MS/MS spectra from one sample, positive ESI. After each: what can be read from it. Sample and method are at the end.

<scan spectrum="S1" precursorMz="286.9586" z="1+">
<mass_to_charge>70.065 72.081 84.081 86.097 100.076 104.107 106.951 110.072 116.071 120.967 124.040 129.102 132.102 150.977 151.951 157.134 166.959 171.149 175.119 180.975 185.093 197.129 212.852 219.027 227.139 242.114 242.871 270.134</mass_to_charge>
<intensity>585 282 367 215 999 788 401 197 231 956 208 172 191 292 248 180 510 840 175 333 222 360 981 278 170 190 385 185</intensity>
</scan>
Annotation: Small ions: 86.097 C5H12N+, 84.081 C5H10N+, 72.081 C4H10N+, 70.065 C4H8N+. Possible markers: 86.097 (leucine or isoleucine immonium), 84.081 (lysine or pipecolate immonium), 70.065 (proline immonium). No formula scored well. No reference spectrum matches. Elutes at 0.3 min.

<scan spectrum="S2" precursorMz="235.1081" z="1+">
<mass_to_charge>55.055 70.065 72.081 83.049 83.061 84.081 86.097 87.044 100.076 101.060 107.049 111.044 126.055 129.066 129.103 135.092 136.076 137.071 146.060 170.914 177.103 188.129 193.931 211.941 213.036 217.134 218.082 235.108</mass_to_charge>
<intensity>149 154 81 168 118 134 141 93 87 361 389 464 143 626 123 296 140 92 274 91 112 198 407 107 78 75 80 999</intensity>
<annotation>"C4H7+" "C4H8N+" "C4H10N+" "C5H7O+" "C4H7N2+" "C5H10N+" "" "C4H7O2+" "C5H10NO+" "C5H9O2+" "C7H7O+" "C6H7O2+" "C6H8NO2+" "C5H9N2O2+" "" "C8H11N2+" "C8H10NO+" "C7H9N2O+" "C9H8NO+" "" "C10H13N2O+" "" "" "" "" "" "C12H12NO3+" "C12H15N2O3+ (precursor)"</annotation>
</scan>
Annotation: Tentatively Cyclopentobarbital, C=CCC1(C2C=CCC2)C(=O)NC(=O)NC1=O (C12H14N2O3, [M+H]+). Elutes at 0.4 min.
Possible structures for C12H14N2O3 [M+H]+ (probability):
Cyclopentobarbital, C=CCC1(C2C=CCC2)C(=O)NC(=O)NC1=O, p=0.58
other, p=0.42

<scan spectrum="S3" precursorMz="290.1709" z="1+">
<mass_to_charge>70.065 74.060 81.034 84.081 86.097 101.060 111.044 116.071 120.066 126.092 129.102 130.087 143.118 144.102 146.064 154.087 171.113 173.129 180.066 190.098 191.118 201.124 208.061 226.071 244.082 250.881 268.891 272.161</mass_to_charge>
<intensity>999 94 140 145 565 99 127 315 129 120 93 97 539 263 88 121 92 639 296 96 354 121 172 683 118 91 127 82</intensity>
<annotation>"C4H8N+" "C3H8NO+" "C5H5O+" "C5H10N+" "C5H12N+" "C5H9O2+" "C6H7O2+" "C5H10NO2+" "C4H10NO3+" "C7H12NO+" "C6H13N2O+" "C6H12NO2+" "C7H15N2O+" "C7H14NO2+" "" "C8H12NO2+" "C8H15N2O2+" "C8H17N2O2+" "C9H10NO3+" "C10H12N3O+" "C11H15N2O+" "C9H17N2O3+" "" "" "" "" "" "C12H22N3O4+"</annotation>
</scan>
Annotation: C12H24N3O5+; most likely C12H23N3O5 as [M+H]+. No structure assigned. A better scan would help confirm this. Elutes at 0.6 min.

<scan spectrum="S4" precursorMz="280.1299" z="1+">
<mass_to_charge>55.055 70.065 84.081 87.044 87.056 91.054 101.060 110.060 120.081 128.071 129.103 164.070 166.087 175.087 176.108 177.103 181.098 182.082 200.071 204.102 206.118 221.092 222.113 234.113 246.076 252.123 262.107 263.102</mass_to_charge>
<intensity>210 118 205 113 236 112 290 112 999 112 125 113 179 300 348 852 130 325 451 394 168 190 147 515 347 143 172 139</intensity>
<annotation>"C4H7+" "C4H8N+" "C5H10N+" "C4H7O2+" "C3H7N2O+" "C7H7+" "C5H9O2+" "C6H8NO+" "C8H10N+" "C6H10NO2+" "C6H13N2O+" "C9H10NO2+" "C9H12NO2+" "C10H11N2O+" "C11H14NO+" "C10H13N2O+" "C9H13N2O2+" "C9H12NO3+" "C12H10NO2+" "C12H14NO2+" "C12H16NO2+" "C11H13N2O3+" "C12H16NO3+" "" "" "" "" ""</annotation>
</scan>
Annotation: Tentatively asparaginyl-phenylalanine, NC(=O)CC(N)C(=O)NC(Cc1ccccc1)C(=O)O or a related isomer (C13H17N3O4, [M+H]+). Elutes at 1.0 min.

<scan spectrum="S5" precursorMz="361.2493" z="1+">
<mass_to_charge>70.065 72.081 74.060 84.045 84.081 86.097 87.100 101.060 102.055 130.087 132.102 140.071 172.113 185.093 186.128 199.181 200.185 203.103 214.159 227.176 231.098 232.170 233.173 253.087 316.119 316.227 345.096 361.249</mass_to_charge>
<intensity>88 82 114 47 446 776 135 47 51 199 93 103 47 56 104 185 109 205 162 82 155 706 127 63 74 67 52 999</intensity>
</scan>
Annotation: Small ions: 172.113 C12H14N+, 140.071 C7H10NO2+, 132.102 C6H14NO2+, 130.087 C6H12NO2+, 102.055 C4H8NO2+, 101.060 C5H9O2+, 86.097 C5H12N+, 84.081 C5H10N+, 84.045 C4H6NO+, 74.060 C3H8NO+, 72.081 C4H10N+, 70.065 C4H8N+. Possible markers: 86.097 (leucine or isoleucine immonium), 84.081 (lysine or pipecolate immonium). Formula candidates: C21H33N2O3+ 0.25. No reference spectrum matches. Elutes at 1.1 min.

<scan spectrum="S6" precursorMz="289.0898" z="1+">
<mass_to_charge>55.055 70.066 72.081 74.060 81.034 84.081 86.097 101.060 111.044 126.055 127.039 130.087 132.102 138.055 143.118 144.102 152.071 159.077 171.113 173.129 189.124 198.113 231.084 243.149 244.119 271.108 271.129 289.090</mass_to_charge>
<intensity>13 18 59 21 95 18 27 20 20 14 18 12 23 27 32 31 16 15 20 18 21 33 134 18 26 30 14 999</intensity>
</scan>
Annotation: Small ions: 159.077 C6H11N2O3+, 152.071 C8H10NO2+, 138.055 C7H8NO2+, 130.087 C6H12NO2+, 127.039 C6H7O3+, 126.055 C6H8NO2+, 111.044 C6H7O2+, 101.060 C5H9O2+, 86.097 C5H12N+, 84.081 C5H10N+, 81.034 C5H5O+, 74.060 C3H8NO+, 72.081 C4H10N+, 70.066 C4H8N+, 55.055 C4H7+. Possible markers: 86.097 (leucine or isoleucine immonium). No formula scored well. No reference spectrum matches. Elutes at 1.1 min.

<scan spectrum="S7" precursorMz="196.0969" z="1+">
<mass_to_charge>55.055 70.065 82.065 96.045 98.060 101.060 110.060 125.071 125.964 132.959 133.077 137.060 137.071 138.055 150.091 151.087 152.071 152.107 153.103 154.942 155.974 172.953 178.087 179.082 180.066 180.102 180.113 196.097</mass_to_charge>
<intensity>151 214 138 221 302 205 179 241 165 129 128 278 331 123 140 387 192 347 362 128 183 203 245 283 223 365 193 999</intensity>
<annotation>"C4H7+" "C4H8N+" "C5H8N+" "C5H6NO+" "C5H8NO+" "C5H9O2+" "C6H8NO+" "" "" "" "" "C8H9O2+" "" "C7H8NO2+" "C9H12NO+" "" "C8H10NO2+" "C9H14NO+" "" "" "" "" "C10H12NO2+" "" "C9H10NO3+" "" "" "C10H14NO3+ (precursor)"</annotation>
</scan>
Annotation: The ion is C10H14NO3+. Elutes at 1.2 min.

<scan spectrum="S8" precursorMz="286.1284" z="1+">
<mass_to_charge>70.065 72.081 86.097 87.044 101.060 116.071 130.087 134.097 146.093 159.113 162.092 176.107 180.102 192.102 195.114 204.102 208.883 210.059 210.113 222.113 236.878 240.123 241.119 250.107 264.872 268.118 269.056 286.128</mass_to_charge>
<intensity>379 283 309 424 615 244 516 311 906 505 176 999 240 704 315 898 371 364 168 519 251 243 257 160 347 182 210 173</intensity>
<annotation>"C4H8N+" "C4H10N+" "C5H12N+" "C4H7O2+" "C5H9O2+" "C5H10NO2+" "C6H12NO2+" "C9H12N+" "" "" "C10H12NO+" "C11H14NO+" "C10H14NO2+" "C11H14NO2+" "" "C12H14NO2+" "" "" "C11H16NO3+" "C12H16NO3+" "" "C12H18NO4+" "" "C13H16NO4+" "" "C13H18NO5+" "" "C13H20NO6+ (precursor)"</annotation>
</scan>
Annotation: C13H20NO6+; most likely C13H19NO6 as [M+H]+. No structure assigned. Elutes at 1.3 min.

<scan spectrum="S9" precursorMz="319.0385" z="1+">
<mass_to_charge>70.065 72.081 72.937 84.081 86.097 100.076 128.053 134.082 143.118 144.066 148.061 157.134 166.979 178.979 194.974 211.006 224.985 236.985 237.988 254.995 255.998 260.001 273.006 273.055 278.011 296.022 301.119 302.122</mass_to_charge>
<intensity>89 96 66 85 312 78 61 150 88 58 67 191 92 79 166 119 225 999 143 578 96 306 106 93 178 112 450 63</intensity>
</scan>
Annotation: Small ions: 100.076 C5H10NO+, 86.097 C5H12N+, 84.081 C5H10N+, 72.081 C4H10N+, 70.065 C4H8N+. Possible markers: 86.097 (leucine or isoleucine immonium). No formula scored well. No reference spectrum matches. Elutes at 1.5 min.

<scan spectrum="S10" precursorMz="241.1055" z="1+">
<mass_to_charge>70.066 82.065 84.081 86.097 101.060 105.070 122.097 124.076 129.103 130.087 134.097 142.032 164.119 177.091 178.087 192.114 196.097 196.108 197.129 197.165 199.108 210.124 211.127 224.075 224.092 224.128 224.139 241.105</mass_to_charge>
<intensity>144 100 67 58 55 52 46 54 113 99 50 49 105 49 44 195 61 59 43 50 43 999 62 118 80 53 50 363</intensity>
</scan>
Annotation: Small ions: 164.119 C9H14N3+, 130.087 C6H12NO2+, 129.103 C6H13N2O+, 124.076 C7H10NO+, 105.070 C8H9+, 101.060 C5H9O2+, 86.097 C5H12N+, 84.081 C5H10N+, 82.065 C5H8N+, 70.066 C4H8N+. No formula scored well. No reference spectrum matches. Elutes at 1.6 min.

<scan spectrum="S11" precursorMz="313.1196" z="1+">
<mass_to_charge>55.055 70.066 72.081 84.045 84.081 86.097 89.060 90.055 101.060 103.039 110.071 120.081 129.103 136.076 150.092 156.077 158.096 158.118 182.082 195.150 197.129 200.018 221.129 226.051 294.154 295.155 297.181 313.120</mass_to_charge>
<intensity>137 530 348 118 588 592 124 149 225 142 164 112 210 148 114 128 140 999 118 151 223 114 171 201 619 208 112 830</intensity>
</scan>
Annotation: Small ions: 158.118 C8H16NO2+, 158.096 C11H12N+, 156.077 C6H10N3O2+, 150.092 C9H12NO+, 136.076 C8H10NO+, 129.103 C6H13N2O+, 120.081 C8H10N+, 110.071 C5H8N3+, 103.039 C4H7O3+, 101.060 C5H9O2+, 90.055 C3H8NO2+, 89.060 C4H9O2+, 86.097 C5H12N+, 84.081 C5H10N+, 84.045 C4H6NO+, 72.081 C4H10N+, 70.066 C4H8N+, 55.055 C4H7+. Possible markers: 110.071 (histidine immonium), 86.097 (leucine or isoleucine immonium), 84.081 (lysine or pipecolate immonium). No formula scored well. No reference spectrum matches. Elutes at 2.1 min.

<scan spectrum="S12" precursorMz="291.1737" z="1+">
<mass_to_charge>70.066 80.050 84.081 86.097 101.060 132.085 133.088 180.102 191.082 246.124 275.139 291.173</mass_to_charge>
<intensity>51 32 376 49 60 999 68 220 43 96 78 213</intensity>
<annotation>"C4H8N+" "" "C5H10N+" "C5H12N+" "C5H9O2+" "C6H14NS+" "" "C10H14NO2+" "" "" "" "C13H27N2O3S+ (precursor)"</annotation>
</scan>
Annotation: C13H27N2O3S+; most likely C13H26N2O3S as [M+H]+. No structure assigned. Elutes at 2.2 min.
Possible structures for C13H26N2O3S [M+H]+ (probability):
CCCCSCC(N)C(=O)NC(CC(C)C)C(=O)O, p=0.08
CCC(C)C(NC(=O)C(N)CCCCSC)C(=O)O (in silico), p=0.05
other, p=0.87

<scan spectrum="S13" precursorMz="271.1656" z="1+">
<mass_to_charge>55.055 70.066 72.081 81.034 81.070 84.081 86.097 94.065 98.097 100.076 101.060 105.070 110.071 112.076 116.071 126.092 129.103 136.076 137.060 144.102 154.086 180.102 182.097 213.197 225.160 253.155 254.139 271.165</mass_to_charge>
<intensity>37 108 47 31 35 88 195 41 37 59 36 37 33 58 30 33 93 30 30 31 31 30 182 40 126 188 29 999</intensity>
<annotation>"C4H7+" "C4H8N+" "C4H10N+" "C5H5O+" "C6H9+" "C5H10N+" "C5H12N+" "C6H8N+" "C6H12N+" "C5H10NO+" "C5H9O2+" "C8H9+" "" "C6H10NO+" "C5H10NO2+" "C7H12NO+" "C6H13N2O+" "C8H10NO+" "C8H9O2+" "C7H14NO2+" "C8H12NO2+" "C10H14NO2+" "C13H12N+" "" "C12H21N2O2+" "C13H21N2O3+" "C13H20NO4+" "C13H23N2O4+ (precursor)"</annotation>
</scan>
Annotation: Tentative composition C13H23N2O4+. A better scan would help confirm this. Elutes at 2.3 min.

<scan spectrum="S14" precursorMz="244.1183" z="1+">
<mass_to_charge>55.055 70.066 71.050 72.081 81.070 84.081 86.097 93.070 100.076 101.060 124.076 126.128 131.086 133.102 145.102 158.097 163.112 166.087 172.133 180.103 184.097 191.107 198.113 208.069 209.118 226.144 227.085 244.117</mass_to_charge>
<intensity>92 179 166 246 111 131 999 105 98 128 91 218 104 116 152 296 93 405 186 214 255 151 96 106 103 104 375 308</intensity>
<annotation>"C4H7+" "C4H8N+" "C4H7O+" "C4H10N+" "C6H9+" "C5H10N+" "C5H12N+" "C7H9+" "C5H10NO+" "C5H9O2+" "C7H10NO+" "C8H16N+" "C10H11+" "C10H13+" "" "" "" "C9H12NO2+" "C9H18NO2+" "C10H14NO2+" "C9H14NO3+" "" "C10H16NO3+" "" "" "" "" "C11H18NO5+ (precursor)"</annotation>
</scan>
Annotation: C11H18NO5+; most likely C11H17NO5 as [M+H]+. No structure assigned. Elutes at 2.5 min.

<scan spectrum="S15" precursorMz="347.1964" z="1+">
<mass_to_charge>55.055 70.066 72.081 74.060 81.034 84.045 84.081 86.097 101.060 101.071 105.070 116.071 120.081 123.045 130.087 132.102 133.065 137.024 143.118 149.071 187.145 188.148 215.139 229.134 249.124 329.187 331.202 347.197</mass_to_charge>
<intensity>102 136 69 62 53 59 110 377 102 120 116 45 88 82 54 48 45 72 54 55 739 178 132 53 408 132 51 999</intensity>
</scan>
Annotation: Mass differences fit H2O to 329.187. Formula candidates: C19H27N2O4+ 0.90. If right, neutral C19H26N2O4, [M+H]+. If C19H27N2O4+: assigned ions: 329.187 C19H25N2O3+, 249.124 C13H17N2O3+, 229.134 C14H17N2O+, 215.139 C10H19N2O3+, 187.145 C9H19N2O2+, 149.071 C8H9N2O+, 143.118 C7H15N2O+, 137.024 C7H5O3+, 133.065 C9H9O+, 132.102 C6H14NO2+, 130.087 C6H12NO2+, 123.045 C7H7O2+, 120.081 C8H10N+, 116.071 C5H10NO2+, 105.070 C8H9+, 101.071 C4H9N2O+, 101.060 C5H9O2+, 86.097 C5H12N+, 84.081 C5H10N+, 84.045 C4H6NO+, 81.034 C5H5O+, 74.060 C3H8NO+, 72.081 C4H10N+, 70.066 C4H8N+, 55.055 C4H7+. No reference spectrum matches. Elutes at 2.5 min.

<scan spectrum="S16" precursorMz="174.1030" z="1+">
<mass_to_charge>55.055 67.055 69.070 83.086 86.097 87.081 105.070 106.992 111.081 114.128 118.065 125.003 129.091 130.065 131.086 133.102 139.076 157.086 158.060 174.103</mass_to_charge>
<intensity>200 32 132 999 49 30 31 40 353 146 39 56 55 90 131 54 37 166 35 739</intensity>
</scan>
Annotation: Small ions: 133.102 C10H13+, 131.086 C10H11+, 130.065 C9H8N+, 114.128 C7H16N+, 111.081 C7H11O+, 83.086 C6H11+, 69.070 C5H9+, 55.055 C4H7+. No formula scored well. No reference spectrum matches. Elutes at 2.7 min.

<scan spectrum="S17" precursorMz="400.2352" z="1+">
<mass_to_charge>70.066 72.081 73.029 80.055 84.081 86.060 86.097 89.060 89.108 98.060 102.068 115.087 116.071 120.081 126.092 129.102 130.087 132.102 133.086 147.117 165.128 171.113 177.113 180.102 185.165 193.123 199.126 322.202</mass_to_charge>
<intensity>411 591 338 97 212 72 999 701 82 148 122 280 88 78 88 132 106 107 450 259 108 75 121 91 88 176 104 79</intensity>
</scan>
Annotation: Small ions: 171.113 C8H15N2O2+, 165.128 C11H17O+, 147.117 C11H15+, 133.086 C6H13O3+, 132.102 C6H14NO2+, 130.087 C6H12NO2+, 129.102 C6H13N2O+, 126.092 C7H12NO+, 120.081 C8H10N+, 116.071 C5H10NO2+, 115.087 C5H11N2O+, 98.060 C5H8NO+, 89.108 C4H13N2+, 89.060 C4H9O2+, 86.097 C5H12N+, 86.060 C4H8NO+, 84.081 C5H10N+, 73.029 C3H5O2+, 72.081 C4H10N+, 70.066 C4H8N+. Possible markers: 133.086 (polyethylene glycol unit), 89.060 (polyethylene glycol unit), 86.097 (leucine or isoleucine immonium). No formula scored well. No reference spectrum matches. Elutes at 2.8 min.

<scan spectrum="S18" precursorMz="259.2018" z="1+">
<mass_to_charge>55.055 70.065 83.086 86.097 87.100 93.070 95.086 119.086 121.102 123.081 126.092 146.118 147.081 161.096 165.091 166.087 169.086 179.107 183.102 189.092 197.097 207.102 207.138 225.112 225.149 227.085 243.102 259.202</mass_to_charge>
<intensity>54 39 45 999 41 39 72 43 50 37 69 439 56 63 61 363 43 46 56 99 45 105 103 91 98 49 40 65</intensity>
<annotation>"C4H7+" "" "C6H11+" "C5H12N+" "" "" "C7H11+" "C9H11+" "C9H13+" "" "C7H12NO+" "C7H16NO2+" "" "" "" "" "" "" "" "" "" "" "" "" "" "" "" "C13H27N2O3+ (precursor)"</annotation>
</scan>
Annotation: C13H27N2O3+; most likely C13H26N2O3 as [M+H]+. No structure assigned. A better scan would help confirm this. Elutes at 3.0 min.

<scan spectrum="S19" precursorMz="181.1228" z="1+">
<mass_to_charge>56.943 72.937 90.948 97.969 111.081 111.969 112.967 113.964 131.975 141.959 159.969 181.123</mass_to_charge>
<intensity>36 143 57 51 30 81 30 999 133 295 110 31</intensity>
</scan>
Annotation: Tentative composition C11H17O2+. Possibly formed in the source. Much of the strong signal is not assigned to this ion. Elutes at 3.3 min.

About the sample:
Source: Homo sapiens
Acquired on: Q Exactive
Preparation in this study: Feces extracted with methanol-water (1:1), sulfadimethoxine internal standard; reverse phase C18 LC, Q Exactive, electrospray positive mode.
Study design: NIST research-grade test materials of homogenized human fecal material (vegan and omnivore; lyophilized and aqueous) were analysed by untracked LC-MS/MS in positive mode. The design compares material types and sample preparation protocols, with blanks and QC mixes run alongside.
Run details: extract: methanol-water (1:1); method: Q Exactive, C18 reverse phase, positive mode; material: feces; treatment: vegan diet; material form: lyophilized
Title: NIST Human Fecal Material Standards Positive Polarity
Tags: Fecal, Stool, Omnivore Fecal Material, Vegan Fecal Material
